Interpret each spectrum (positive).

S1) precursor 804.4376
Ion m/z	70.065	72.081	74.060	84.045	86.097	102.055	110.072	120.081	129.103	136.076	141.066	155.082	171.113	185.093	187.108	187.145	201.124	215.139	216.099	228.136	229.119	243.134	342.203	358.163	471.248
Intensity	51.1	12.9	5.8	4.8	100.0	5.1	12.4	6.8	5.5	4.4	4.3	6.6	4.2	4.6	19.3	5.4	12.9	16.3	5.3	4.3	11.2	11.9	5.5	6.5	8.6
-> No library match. No formula scored well. Fragments with one fitting formula: 155.082 C7H11N2O2+, 120.081 C8H10N+, 110.072 C5H8N3+, 102.055 C4H8NO2+, 86.097 C5H12N+, 74.060 C3H8NO+, 72.081 C4H10N+, 70.065 C4H8N+. It comes off at 3.2 min.

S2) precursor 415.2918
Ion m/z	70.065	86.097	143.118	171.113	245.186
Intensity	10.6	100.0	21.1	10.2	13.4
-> [M+H]+ of C20H38N4O5; a weak lead is CC(C)CC(NC(=O)C(CC(C)C)NC(=O)C(NC(=O)C(C)N)C(C)C)C(=O)O or something close to it. Likely class: Polypeptides. Confidence 0.51. It comes off at 3.2 min.
Assigned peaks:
- 70.065 C4H8N+
- 86.097 C5H12N+
- 143.118 C7H15N2O+
- 171.113 C8H15N2O2+
- 245.186 C12H25N2O3+

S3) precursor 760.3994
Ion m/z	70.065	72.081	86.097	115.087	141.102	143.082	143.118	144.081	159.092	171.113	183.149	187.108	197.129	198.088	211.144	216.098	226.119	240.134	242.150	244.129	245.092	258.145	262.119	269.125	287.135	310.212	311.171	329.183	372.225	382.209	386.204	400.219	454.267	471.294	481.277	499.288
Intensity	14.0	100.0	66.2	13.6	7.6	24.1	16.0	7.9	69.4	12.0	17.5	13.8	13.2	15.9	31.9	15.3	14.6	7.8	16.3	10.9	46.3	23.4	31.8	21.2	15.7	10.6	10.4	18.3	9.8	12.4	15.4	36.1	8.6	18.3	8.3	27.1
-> Ion C35H54N9O10+, likely [M+H]+ of C35H53N9O10; structure open. Likely class: Polypeptides. Confidence 0.76. It comes off at 3.2 min.
Assigned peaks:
- 70.065 C4H8N+
- 72.081 C4H10N+
- 86.097 C5H12N+
- 115.087 C5H11N2O+
- 141.102 C7H13N2O+
- 143.082 C6H11N2O2+
- 143.118 C7H15N2O+
- 144.081 C10H10N+
- 159.092 C10H11N2+
- 171.113 C8H15N2O2+
- 183.149 C10H19N2O+
- 187.108 C8H15N2O3+
- 197.129 C10H17N2O2+
- 198.088 C8H12N3O3+
- 211.144 C11H19N2O2+
- 216.098 C8H14N3O4+
- 226.119 C10H16N3O3+
- 240.134 C11H18N3O3+
- 242.150 C11H20N3O3+
- 244.129 C10H18N3O4+
- 245.092 C13H13N2O3+
- 258.145 C11H20N3O4+
- 262.119 C13H16N3O3+
- 269.125 C11H17N4O4+
- 310.212 C16H28N3O3+
- 499.288 C22H39N6O7+

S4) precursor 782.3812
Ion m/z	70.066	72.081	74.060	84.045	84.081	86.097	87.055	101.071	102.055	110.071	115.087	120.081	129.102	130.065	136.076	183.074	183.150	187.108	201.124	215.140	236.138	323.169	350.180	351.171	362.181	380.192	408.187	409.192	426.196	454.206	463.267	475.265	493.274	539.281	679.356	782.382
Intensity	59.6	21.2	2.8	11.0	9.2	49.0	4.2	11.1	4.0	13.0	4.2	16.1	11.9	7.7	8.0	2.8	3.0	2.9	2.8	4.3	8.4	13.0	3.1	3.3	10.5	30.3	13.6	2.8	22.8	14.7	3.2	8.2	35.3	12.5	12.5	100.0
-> Tentative composition C35H53N9NaO10+. Likely class: Polypeptides. Confidence 0.65. It comes off at 3.2 min.
Assigned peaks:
- 70.066 C4H8N+
- 72.081 C4H10N+
- 74.060 C3H8NO+
- 84.045 C4H6NO+
- 84.081 C5H10N+
- 86.097 C5H12N+
- 87.055 C3H7N2O+
- 101.071 C4H9N2O+
- 102.055 C4H8NO2+
- 110.071 C5H8N3+
- 115.087 C5H11N2O+
- 120.081 C8H10N+
- 130.065 C9H8N+
- 136.076 C8H10NO+
- 183.150 C10H19N2O+
- 187.108 C8H15N2O3+
- 201.124 C9H17N2O3+
- 215.140 C10H19N2O3+
- 782.382 C35H53N9NaO10+ (precursor)

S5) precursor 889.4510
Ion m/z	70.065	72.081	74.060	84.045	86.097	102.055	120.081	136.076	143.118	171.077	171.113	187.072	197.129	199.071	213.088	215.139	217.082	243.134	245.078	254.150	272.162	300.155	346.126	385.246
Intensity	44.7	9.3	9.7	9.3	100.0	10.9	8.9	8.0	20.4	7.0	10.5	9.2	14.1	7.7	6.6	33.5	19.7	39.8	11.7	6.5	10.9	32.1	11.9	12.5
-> Ion C38H65N8O16+, likely [M+H]+ of C38H64N8O16; structure open. Confidence 0.70. It comes off at 3.2 min.
Assigned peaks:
- 70.065 C4H8N+
- 72.081 C4H10N+
- 74.060 C3H8NO+
- 84.045 C4H6NO+
- 86.097 C5H12N+
- 102.055 C4H8NO2+
- 120.081 C8H10N+
- 136.076 C8H10NO+
- 143.118 C7H15N2O+
- 171.077 C7H11N2O3+
- 171.113 C8H15N2O2+
- 187.072 C7H11N2O4+
- 197.129 C10H17N2O2+
- 199.071 C8H11N2O4+
- 213.088 C9H13N2O4+
- 215.139 C10H19N2O3+
- 217.082 C8H13N2O5+
- 243.134 C11H19N2O4+
- 254.150 C12H20N3O3+
- 300.155 C13H22N3O5+

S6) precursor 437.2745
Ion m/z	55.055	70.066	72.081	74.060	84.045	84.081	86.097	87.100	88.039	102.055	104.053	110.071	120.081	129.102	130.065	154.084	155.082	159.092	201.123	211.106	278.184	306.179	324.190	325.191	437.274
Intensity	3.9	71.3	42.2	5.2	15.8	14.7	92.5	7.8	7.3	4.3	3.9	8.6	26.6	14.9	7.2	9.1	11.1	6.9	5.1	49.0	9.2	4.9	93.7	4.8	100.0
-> Ion C20H38N4NaO5+, likely [M+Na]+ of C20H38N4O5; structure open. Confidence 0.80. It comes off at 3.2 min.
Assigned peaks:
- 55.055 C4H7+
- 70.066 C4H8N+
- 72.081 C4H10N+
- 74.060 C3H8NO+
- 84.045 C4H6NO+
- 84.081 C5H10N+
- 86.097 C5H12N+
- 88.039 C3H6NO2+
- 102.055 C4H8NO2+
- 110.071 C5H8N3+
- 120.081 C8H10N+
- 130.065 C9H8N+
- 154.084 C6H13NNaO2+
- 155.082 C7H11N2O2+
- 159.092 C10H11N2+
- 201.123 C9H17N2O3+
- 211.106 C8H16N2NaO3+
- 278.184 C13H25N3NaO2+
- 306.179 C14H25N3NaO3+
- 324.190 C14H27N3NaO4+
- 437.274 C20H38N4NaO5+ (precursor)

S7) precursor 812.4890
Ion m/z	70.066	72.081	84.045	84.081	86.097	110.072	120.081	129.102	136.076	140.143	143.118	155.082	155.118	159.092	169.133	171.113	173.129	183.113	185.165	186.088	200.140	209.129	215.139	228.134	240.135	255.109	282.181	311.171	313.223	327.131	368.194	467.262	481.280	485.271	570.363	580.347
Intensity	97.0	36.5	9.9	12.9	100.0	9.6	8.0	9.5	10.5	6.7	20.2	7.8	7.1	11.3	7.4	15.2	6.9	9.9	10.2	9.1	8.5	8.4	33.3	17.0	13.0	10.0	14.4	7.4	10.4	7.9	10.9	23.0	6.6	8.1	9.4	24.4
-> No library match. No formula scored well. Fragments with one fitting formula: 173.129 C8H17N2O2+, 171.113 C8H15N2O2+, 159.092 C10H11N2+, 155.118 C8H15N2O+, 155.082 C7H11N2O2+, 143.118 C7H15N2O+, 140.143 C9H18N+, 136.076 C8H10NO+, 120.081 C8H10N+, 110.072 C5H8N3+, 86.097 C5H12N+, 84.081 C5H10N+, 84.045 C4H6NO+, 72.081 C4H10N+, 70.066 C4H8N+. It comes off at 3.2 min.

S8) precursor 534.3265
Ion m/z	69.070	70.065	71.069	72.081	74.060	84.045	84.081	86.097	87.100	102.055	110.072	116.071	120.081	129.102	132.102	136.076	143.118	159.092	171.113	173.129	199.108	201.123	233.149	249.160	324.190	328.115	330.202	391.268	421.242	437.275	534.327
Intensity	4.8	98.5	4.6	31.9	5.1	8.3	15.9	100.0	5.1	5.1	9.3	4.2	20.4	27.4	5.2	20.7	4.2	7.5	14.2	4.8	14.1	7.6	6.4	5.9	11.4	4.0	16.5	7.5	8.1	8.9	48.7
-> Ion C25H45N5NaO6+, likely [M+Na]+ of C25H45N5O6; structure open. Another ion of the same compound would help confirm this. Confidence 0.83. It comes off at 3.2 min.
Assigned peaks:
- 69.070 C5H9+
- 70.065 C4H8N+
- 72.081 C4H10N+
- 74.060 C3H8NO+
- 84.045 C4H6NO+
- 84.081 C5H10N+
- 86.097 C5H12N+
- 102.055 C4H8NO2+
- 110.072 C5H8N3+
- 116.071 C5H10NO2+
- 120.081 C8H10N+
- 132.102 C6H14NO2+
- 136.076 C8H10NO+
- 143.118 C7H15N2O+
- 159.092 C10H11N2+
- 171.113 C8H15N2O2+
- 173.129 C8H17N2O2+
- 199.108 C9H15N2O3+
- 201.123 C9H17N2O3+
- 249.160 C14H21N2O2+
- 324.190 C14H27N3NaO4+
- 330.202 C15H28N3O5+
- 391.268 C19H36N4NaO3+
- 421.242 C19H34N4NaO5+
- 437.275 C20H38N4NaO5+ (C5H7NO lost)
- 534.327 C25H45N5NaO6+ (precursor)

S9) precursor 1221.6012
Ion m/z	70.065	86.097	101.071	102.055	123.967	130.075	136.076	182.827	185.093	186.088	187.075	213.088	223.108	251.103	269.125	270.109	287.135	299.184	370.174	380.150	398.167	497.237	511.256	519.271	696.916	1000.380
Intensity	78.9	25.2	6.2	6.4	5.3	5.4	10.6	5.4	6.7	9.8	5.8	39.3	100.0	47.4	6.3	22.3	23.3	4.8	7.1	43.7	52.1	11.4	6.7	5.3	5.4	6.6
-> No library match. No formula scored well. Fragments with one fitting formula: 136.076 C8H10NO+, 102.055 C4H8NO2+, 101.071 C4H9N2O+, 86.097 C5H12N+, 70.065 C4H8N+. It comes off at 3.3 min.

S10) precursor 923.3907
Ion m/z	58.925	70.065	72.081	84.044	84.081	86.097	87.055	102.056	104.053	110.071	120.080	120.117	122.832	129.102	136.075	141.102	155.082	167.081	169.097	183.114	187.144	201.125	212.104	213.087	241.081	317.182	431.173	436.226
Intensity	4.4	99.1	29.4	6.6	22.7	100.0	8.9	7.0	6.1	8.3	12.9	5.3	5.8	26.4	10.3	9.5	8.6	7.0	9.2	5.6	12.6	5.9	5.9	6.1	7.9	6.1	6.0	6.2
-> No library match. No formula scored well. Fragments with one fitting formula: 169.097 C8H13N2O2+, 155.082 C7H11N2O2+, 141.102 C7H13N2O+, 120.080 C8H10N+, 110.071 C5H8N3+, 102.056 C4H8NO2+, 87.055 C3H7N2O+, 86.097 C5H12N+, 84.081 C5H10N+, 84.044 C4H6NO+, 72.081 C4H10N+, 70.065 C4H8N+. It comes off at 3.3 min.

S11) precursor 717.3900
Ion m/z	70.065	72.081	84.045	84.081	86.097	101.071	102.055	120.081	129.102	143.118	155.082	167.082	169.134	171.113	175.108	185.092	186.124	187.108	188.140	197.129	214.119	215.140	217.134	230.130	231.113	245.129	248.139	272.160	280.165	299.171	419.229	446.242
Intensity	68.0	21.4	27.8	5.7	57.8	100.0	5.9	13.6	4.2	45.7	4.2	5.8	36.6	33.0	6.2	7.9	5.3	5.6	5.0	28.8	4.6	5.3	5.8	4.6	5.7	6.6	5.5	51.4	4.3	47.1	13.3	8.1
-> Ion C34H53N8O9+, likely [M+H]+ of C34H52N8O9; structure open. Confidence 0.74. It comes off at 3.3 min.
Assigned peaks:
- 70.065 C4H8N+
- 72.081 C4H10N+
- 84.045 C4H6NO+
- 84.081 C5H10N+
- 86.097 C5H12N+
- 101.071 C4H9N2O+
- 102.055 C4H8NO2+
- 120.081 C8H10N+
- 143.118 C7H15N2O+
- 155.082 C7H11N2O2+
- 167.082 C8H11N2O2+
- 169.134 C9H17N2O+
- 171.113 C8H15N2O2+
- 175.108 C7H15N2O3+
- 185.092 C8H13N2O3+
- 186.124 C8H16N3O2+
- 187.108 C8H15N2O3+
- 188.140 C8H18N3O2+
- 197.129 C10H17N2O2+
- 214.119 C9H16N3O3+
- 215.140 C10H19N2O3+
- 217.134 C13H17N2O+
- 231.113 C13H15N2O2+
- 245.129 C14H17N2O2+
- 248.139 C13H18N3O2+
- 272.160 C12H22N3O4+

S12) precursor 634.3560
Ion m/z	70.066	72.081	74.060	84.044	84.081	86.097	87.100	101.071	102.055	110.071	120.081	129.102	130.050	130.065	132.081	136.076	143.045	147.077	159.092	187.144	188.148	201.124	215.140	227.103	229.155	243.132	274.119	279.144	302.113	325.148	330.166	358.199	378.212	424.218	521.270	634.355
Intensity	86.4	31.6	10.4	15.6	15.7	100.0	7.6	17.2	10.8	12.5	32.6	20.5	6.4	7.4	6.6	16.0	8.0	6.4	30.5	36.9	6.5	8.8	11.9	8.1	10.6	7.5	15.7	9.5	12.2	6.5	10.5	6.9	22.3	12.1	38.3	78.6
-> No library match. Formula candidates: C29H52N3O12+ (100% of fragment height); C30H56N3O7S2+ (100% of fragment height). Fragments with one fitting formula: 159.092 C10H11N2+, 147.077 C5H11N2O3+, 143.045 C5H7N2O3+, 136.076 C8H10NO+, 132.081 C9H10N+, 130.065 C9H8N+, 130.050 C5H8NO3+, 120.081 C8H10N+, 110.071 C5H8N3+, 102.055 C4H8NO2+, 101.071 C4H9N2O+, 86.097 C5H12N+, 84.081 C5H10N+, 84.044 C4H6NO+, 74.060 C3H8NO+, 72.081 C4H10N+, 70.066 C4H8N+. It comes off at 3.3 min.

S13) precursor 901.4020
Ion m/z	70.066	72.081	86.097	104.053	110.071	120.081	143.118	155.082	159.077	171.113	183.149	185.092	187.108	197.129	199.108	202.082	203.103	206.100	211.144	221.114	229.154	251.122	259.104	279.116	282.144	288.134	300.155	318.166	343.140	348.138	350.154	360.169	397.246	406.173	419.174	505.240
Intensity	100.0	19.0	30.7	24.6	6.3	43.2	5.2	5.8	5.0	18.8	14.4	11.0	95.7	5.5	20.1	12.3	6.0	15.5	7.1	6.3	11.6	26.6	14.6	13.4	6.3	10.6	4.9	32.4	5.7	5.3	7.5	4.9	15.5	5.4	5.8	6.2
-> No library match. No formula scored well. Fragments with one fitting formula: 171.113 C8H15N2O2+, 159.077 C6H11N2O3+, 155.082 C7H11N2O2+, 143.118 C7H15N2O+, 120.081 C8H10N+, 110.071 C5H8N3+, 86.097 C5H12N+, 72.081 C4H10N+, 70.066 C4H8N+. It comes off at 3.3 min.

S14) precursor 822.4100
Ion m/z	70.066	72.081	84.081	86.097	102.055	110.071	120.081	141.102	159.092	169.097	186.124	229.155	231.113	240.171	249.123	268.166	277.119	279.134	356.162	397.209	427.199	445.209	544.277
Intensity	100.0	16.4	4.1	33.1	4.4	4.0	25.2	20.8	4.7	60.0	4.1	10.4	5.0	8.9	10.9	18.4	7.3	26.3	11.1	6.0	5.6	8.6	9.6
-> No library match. No formula scored well. Fragments with one fitting formula: 169.097 C8H13N2O2+, 141.102 C7H13N2O+, 120.081 C8H10N+, 86.097 C5H12N+, 72.081 C4H10N+, 70.066 C4H8N+. It comes off at 3.3 min.

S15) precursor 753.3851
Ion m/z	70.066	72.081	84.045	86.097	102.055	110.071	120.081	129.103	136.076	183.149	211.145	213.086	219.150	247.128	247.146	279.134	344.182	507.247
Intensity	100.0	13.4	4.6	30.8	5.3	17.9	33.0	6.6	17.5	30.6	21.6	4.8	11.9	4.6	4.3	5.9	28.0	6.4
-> Ion C38H53N6O10+, likely [M+H]+ of C38H52N6O10; structure open. Confidence 0.86. It comes off at 3.3 min.
Assigned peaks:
- 70.066 C4H8N+
- 72.081 C4H10N+
- 84.045 C4H6NO+
- 86.097 C5H12N+
- 102.055 C4H8NO2+
- 110.071 C5H8N3+
- 120.081 C8H10N+
- 136.076 C8H10NO+
- 183.149 C10H19N2O+
- 211.145 C11H19N2O2+
- 219.150 C13H19N2O+
- 279.134 C14H19N2O4+
- 344.182 C15H26N3O6+

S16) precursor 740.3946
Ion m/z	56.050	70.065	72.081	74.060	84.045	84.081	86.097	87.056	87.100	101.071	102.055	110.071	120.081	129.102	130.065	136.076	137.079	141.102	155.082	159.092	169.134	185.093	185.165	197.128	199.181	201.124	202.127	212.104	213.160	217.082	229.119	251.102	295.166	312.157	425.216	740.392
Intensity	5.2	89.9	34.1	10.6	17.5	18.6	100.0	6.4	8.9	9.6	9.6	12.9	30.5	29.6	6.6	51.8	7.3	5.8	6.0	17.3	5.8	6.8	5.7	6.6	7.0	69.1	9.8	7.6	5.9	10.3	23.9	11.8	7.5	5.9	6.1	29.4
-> Tentative composition C35H55N7NaO9+. Another ion of the same compound would help confirm this. Confidence 0.72. It comes off at 3.3 min.
Assigned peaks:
- 56.050 C3H6N+
- 70.065 C4H8N+
- 72.081 C4H10N+
- 74.060 C3H8NO+
- 84.045 C4H6NO+
- 84.081 C5H10N+
- 86.097 C5H12N+
- 87.056 C3H7N2O+
- 101.071 C4H9N2O+
- 102.055 C4H8NO2+
- 110.071 C5H8N3+
- 120.081 C8H10N+
- 130.065 C9H8N+
- 136.076 C8H10NO+
- 141.102 C7H13N2O+
- 155.082 C7H11N2O2+
- 159.092 C10H11N2+
- 169.134 C9H17N2O+
- 185.093 C8H13N2O3+
- 185.165 C10H21N2O+
- 197.128 C10H17N2O2+
- 199.181 C11H23N2O+
- 201.124 C9H17N2O3+
- 212.104 C9H14N3O3+
- 213.160 C11H21N2O2+
- 229.119 C10H17N2O4+
- 740.392 C35H55N7NaO9+ (precursor)

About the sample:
Organism: Mus musculus
MS platform: Q Exactive
Study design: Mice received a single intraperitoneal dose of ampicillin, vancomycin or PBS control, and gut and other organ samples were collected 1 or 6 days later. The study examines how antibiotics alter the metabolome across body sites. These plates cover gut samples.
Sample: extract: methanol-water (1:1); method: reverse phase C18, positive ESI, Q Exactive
Data set: ABX 3D Mouse Plates 1-16
